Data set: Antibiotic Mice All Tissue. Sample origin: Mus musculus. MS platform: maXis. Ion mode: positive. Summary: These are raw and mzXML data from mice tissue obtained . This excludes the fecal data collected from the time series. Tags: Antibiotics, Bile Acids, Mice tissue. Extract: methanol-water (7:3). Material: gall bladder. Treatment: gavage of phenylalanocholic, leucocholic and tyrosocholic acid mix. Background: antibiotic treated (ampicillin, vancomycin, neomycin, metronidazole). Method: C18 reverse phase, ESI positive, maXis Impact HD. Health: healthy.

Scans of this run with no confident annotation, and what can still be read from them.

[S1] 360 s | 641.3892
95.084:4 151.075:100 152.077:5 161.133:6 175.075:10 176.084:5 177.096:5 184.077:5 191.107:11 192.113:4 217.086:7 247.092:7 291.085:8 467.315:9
Fragment formulas: 291.085 C15H15O6+, 191.107 C12H15O2+, 175.075 C11H11O2+, 151.075 C9H11O2+. Ion C34H57O11+, likely [M+H]+ of C34H56O11; structure open.

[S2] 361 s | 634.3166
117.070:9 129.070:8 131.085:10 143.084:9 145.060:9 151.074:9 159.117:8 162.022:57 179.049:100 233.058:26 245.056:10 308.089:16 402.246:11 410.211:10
Assigned ions: 245.056 C12H9N2O4+, 162.022 C5H8NO3S+, 131.085 C10H11+. Tentative composition C32H48N3O8S+. Class: Carboxylic acids and derivatives.

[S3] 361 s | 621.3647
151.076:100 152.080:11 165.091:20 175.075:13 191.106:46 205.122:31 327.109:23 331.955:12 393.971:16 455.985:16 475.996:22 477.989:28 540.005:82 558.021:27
Ion C34H53O10+, likely [M+H]+ of C34H52O10; structure open.

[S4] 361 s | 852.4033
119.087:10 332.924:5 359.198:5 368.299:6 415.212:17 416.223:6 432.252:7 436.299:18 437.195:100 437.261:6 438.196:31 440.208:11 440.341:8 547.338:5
Tentative composition C48H60NaO12+. What was isolated is the M+1 isotope of that ion.

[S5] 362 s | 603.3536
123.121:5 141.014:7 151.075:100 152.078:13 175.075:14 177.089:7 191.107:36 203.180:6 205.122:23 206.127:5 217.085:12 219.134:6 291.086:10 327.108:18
Fragment formulas: 327.108 C15H19O8+, 217.085 C13H13O3+, 205.122 C13H17O2+, 191.107 C12H15O2+, 175.075 C11H11O2+, 151.075 C9H11O2+. Tentative composition C34H51O9+.

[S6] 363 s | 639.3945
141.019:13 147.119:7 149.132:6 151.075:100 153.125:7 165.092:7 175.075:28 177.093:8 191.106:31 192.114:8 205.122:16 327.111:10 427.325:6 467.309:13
Tentative composition C34H56NO10+. What was isolated is the M+1 isotope of that ion.

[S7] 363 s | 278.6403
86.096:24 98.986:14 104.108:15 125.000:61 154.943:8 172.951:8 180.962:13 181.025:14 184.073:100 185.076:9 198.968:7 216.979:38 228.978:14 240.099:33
No annotation.

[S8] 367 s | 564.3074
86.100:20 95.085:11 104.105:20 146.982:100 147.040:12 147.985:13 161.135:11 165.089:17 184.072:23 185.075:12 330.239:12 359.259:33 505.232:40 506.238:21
Mass differences fit C3H9N to 505.232. Peaks explained: 505.232 C25H39NaO7P+, 146.982 C2H5NaO4P+. A weak lead: LPC 20:5, C28H48NO7P, [M+Na]+.

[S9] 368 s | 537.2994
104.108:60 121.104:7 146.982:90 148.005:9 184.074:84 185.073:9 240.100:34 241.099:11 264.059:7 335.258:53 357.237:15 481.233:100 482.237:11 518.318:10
Mass differences fit C4H8 to 481.233, C6H12O6 to 357.237. Fragments with one fitting formula: 104.108 C5H14NO+.

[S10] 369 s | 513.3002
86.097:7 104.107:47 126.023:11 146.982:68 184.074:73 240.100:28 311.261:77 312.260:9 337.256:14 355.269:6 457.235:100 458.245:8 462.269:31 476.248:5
Mass differences fit C4H8 to 457.235. Fragments with one fitting formula: 104.107 C5H14NO+, 86.097 C5H12N+.

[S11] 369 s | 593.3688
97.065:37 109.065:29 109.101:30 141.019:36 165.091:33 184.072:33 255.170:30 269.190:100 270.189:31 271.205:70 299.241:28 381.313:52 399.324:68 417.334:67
Mass differences fit C6H8O6 to 417.334. Fragments with one fitting formula: 109.101 C8H13+.

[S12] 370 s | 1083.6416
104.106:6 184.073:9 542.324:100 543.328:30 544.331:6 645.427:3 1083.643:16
Tentative composition C56H97N2O14P2+. Much of the strong signal is not assigned to this ion.

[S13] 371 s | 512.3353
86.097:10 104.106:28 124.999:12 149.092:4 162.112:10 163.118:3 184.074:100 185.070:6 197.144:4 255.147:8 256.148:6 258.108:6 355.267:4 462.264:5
A weak lead: LPC 16:0;O, C24H50NO8P, [M+H]+.

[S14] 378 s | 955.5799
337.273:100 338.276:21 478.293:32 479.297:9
Tentative composition C46H89N2O14P2+.

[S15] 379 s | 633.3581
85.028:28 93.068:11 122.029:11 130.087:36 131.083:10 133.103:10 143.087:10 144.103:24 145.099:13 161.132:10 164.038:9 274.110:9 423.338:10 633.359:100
Tentative composition C33H54NaO10+. This scan alone may not settle the call.

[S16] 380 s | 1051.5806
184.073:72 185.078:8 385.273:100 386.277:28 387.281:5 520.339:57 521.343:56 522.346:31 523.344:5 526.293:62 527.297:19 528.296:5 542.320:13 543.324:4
Tentative composition C54H89N2O14P2+. Much of the strong signal is not assigned to this ion.

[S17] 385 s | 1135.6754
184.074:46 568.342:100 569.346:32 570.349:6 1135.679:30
Composition C60H101N2O14P2+; not identified further. Much of the strong signal is not assigned to this ion.

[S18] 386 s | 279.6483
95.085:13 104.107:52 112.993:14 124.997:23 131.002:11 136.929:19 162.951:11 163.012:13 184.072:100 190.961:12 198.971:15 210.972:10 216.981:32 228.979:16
Not annotated.

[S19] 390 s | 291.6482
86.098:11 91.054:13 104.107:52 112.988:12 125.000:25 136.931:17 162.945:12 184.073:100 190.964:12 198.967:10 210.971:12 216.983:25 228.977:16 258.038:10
Fragments with one fitting formula: 86.098 C5H12N+.

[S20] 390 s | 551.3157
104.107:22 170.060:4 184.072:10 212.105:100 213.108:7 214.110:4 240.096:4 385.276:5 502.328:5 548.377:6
Tentative composition C30H48O7P+. This ion alone may not settle the call.

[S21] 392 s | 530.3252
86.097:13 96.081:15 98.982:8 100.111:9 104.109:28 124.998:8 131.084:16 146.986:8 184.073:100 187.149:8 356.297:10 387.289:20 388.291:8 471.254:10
Fragments: 471.254 C24H40O7P+, 387.289 C25H39O3+, 184.073 C5H15NO4P+, 131.084 C10H11+, 96.081 C6H10N+, 86.097 C5H12N+. Tentative composition C27H49NO7P+.

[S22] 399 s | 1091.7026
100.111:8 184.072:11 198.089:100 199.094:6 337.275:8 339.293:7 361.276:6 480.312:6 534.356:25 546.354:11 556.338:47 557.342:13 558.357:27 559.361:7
Tentative composition C56H105N2O14P2+. This ion alone may not settle the call. Much of the strong signal is not assigned to this ion.

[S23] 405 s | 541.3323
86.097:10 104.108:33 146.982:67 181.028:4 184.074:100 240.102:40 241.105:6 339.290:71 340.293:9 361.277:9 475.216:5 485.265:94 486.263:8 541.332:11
Mass differences fit C4H8 to 485.265. Fragments with one fitting formula: 104.108 C5H14NO+, 86.097 C5H12N+.

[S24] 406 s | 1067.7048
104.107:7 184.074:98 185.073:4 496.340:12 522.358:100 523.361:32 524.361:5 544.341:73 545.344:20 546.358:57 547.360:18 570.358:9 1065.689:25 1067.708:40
Tentative composition C54H105N2O14P2+. This ion alone may not settle the call. Much of the strong signal is not assigned to this ion.

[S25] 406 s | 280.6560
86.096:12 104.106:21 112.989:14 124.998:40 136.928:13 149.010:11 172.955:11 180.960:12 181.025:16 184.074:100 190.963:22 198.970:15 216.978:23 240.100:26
Likely inorganic or metal-containing ion. This scan alone may not settle the call.

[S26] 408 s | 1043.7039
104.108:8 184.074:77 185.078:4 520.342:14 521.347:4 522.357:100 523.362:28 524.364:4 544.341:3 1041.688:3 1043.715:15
Composition C52H105N2O14P2+; not identified further. Much of the strong signal is not assigned to this ion.

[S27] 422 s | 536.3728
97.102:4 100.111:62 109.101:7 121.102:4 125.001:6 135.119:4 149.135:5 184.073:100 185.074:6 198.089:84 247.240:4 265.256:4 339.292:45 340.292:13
Main product ions: 198.089 C6H17NO4P+, 184.073 C5H15NO4P+. A weak lead: LPC 19:1, C27H54NO7P, [M+H]+.

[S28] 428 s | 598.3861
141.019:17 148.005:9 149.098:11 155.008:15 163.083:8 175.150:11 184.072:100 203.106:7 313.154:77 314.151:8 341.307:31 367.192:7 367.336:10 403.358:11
Tentative composition C32H57NO7P+.

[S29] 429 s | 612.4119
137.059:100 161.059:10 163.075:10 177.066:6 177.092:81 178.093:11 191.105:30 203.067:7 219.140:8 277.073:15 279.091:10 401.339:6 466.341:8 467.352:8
Main product ions: 467.352 C31H47O3+, 191.105 C12H15O2+, 177.092 C11H13O2+, 163.075 C10H11O2+, 161.059 C10H9O2+, 137.059 C8H9O2+. Ion C33H58NO9+, likely [M+NH4]+ of C33H54O9; structure open.
